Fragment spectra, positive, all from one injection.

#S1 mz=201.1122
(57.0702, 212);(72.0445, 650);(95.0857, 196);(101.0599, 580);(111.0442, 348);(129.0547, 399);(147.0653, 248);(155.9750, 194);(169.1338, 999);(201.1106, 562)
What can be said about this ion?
Ion formula C10H17O4+; adduct and structure open. Elutes at 7.9 min.
Annotated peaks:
57.0702 C4H9+ (loss of C6H8O4)
95.0857 C7H11+ (loss of C3H6O4)
101.0599 C5H9O2+ (loss of C5H8O2)
111.0442 C6H7O2+ (loss of C4H10O2)
129.0547 C6H9O3+ (loss of C4H8O)
147.0653 C6H11O4+ (loss of C4H6)
201.1106 precursor

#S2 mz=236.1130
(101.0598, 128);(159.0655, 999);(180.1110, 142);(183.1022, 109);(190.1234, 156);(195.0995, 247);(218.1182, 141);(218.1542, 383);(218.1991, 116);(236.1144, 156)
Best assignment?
Ion formula probably C9H18NO6+. Elutes at 7.9 min.

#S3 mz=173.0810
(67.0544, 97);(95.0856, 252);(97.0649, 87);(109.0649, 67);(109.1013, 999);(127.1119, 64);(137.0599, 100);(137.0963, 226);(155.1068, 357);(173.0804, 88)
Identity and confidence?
C8H13O4+; most likely C8H12O4 as [M+H]+. No structure assigned. Elutes at 8.0 min.

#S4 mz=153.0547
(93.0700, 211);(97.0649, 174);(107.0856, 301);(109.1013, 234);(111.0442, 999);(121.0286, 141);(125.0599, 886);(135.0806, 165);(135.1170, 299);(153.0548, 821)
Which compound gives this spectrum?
C8H9O3+; most likely C8H8O3 as [M+H]+. No structure assigned. Elutes at 8.0 min.
Annotated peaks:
97.0649 C6H9O+ (loss of C2O2)
111.0442 C6H7O2+ (loss of C2H2O)
121.0286 C7H5O2+ (loss of CH4O)
125.0599 C7H9O2+ (loss of CO)
153.0548 precursor

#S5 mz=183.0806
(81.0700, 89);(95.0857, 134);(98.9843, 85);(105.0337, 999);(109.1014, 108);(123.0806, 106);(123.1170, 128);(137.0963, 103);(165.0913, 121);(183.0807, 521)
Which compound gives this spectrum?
[M+H]+ of C13H10O; a weak lead is Benzophenone, O=C(c1ccccc1)c1ccccc1 or something close to it. Elutes at 7.8 min.
Annotated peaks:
105.0337 C7H5O+ (loss of C6H6)
183.0807 precursor
Ranked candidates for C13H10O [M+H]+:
Benzophenone, O=C(c1ccccc1)c1ccccc1 43%
not listed 57%

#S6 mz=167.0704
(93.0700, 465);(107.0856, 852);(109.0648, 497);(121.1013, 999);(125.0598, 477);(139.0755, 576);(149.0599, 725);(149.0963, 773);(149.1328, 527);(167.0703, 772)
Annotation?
C9H11O3+; most likely C9H10O3 as [M+H]+. No structure assigned. Elutes at 7.8 min.
Annotated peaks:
93.0700 C7H9+ (loss of C2H2O3)
109.0648 C7H9O+ (loss of C2H2O2)
125.0598 C7H9O2+ (loss of C2H2O)
139.0755 C8H11O2+ (loss of CO)
149.0599 C9H9O2+ (loss of H2O)
167.0703 precursor
Ranked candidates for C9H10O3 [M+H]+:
3-phenyllactic acid, O=C(O)C(O)Cc1ccccc1 5%
COC(C(=O)O)c1ccccc1 5%
not listed 90%

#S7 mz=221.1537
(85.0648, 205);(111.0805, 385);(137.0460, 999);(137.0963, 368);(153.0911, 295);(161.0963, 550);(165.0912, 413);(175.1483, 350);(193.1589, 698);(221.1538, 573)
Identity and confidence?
C14H21O2+; most likely C14H20O2 as [M+H]+. No structure assigned. Elutes at 8.0 min.
Annotated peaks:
85.0648 C5H9O+ (loss of C9H12O)
111.0805 C7H11O+ (loss of C7H10O)
137.0963 C9H13O+ (loss of C5H8O)
153.0911 C9H13O2+ (loss of C5H8)
161.0963 C11H13O+ (loss of C3H8O)
165.0912 C10H13O2+ (loss of C4H8)
175.1483 C13H19+ (loss of CH2O2)
193.1589 C13H21O+ (loss of CO)
221.1538 precursor
Ranked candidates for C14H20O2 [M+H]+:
2,6-Di-tert-butyl-1,4-benzoquinone, CC(C)(C)C1=CC(=O)C=C(C(C)(C)C)C1=O 16%
3,5-Di-tert-butyl-o-benzoquinone, CC(C)(C)C1=CC(=O)C(=O)C(C(C)(C)C)=C1 7%
CC(C)(C)C1=CC(=O)C(C(C)(C)C)=CC1=O 5%
not listed 72%

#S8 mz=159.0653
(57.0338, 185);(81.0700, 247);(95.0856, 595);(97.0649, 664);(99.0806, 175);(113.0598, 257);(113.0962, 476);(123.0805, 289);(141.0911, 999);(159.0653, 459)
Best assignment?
C7H11O4+; most likely C7H10O4 as [M+H]+. No structure assigned. Elutes at 7.9 min.

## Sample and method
Listed for the study as a whole: Synechococcus, environmental samples
Acquired on: Q Exactive HF
Study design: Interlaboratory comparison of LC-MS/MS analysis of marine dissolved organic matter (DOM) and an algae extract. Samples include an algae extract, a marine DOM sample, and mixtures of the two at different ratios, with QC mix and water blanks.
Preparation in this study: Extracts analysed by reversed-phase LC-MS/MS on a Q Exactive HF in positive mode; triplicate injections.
Sample: material: algae extract; method: positive mode LC-MS/MS, Q Exactive HF
Dataset: DOM Interlab-LCMS 2021 - Lab24
Repository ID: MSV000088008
